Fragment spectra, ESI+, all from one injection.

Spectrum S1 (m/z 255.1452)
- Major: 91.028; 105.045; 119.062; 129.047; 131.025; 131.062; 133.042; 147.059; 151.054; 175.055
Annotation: By mass alone: 105.045 C6H5N2+. No confident formula. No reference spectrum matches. It comes off at 2.7 min.

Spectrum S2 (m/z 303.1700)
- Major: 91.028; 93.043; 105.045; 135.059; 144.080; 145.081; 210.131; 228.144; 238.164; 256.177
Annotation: By mass alone: 144.080 C10H10N+, 105.045 C6H5N2+. No confident formula. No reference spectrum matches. It comes off at 2.7 min.

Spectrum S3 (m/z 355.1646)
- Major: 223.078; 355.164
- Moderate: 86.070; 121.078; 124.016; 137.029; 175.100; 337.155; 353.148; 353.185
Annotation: Losses from the precursor: C6H12O6 to 175.100. No confident formula. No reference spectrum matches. It comes off at 2.7 min.

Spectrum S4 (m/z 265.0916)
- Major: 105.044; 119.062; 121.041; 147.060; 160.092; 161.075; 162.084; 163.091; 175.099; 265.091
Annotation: By mass alone: 105.044 C6H5N2+. No confident formula. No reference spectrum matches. It comes off at 2.7 min.

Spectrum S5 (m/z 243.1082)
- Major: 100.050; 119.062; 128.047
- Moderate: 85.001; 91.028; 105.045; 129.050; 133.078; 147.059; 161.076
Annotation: By mass alone: 105.045 C6H5N2+, 100.050 C3H6N3O+. No confident formula. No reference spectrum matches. It comes off at 2.7 min.

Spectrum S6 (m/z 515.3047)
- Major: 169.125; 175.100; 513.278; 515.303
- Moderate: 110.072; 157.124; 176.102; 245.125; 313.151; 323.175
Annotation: No confident formula. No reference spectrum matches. It comes off at 2.8 min.

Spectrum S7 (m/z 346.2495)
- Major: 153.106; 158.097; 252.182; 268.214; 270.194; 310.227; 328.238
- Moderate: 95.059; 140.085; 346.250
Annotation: Losses from the precursor: H2O to 328.238, 2 H2O to 310.227. By mass alone: 158.097 C11H12N+. No confident formula. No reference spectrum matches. It comes off at 2.9 min.

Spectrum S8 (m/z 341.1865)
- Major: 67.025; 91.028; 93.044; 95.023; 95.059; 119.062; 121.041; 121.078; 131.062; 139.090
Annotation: By mass alone: 95.023 C4H3N2O+. No confident formula. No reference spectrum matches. It comes off at 2.9 min.

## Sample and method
Species: Cantharellus californicus
Instrument: impact HD
Extract: methanol
Material: mushroom fruiting body tissue
Setting: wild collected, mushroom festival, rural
Dataset: Mount Pisgah Mushrooms 2019 Samples
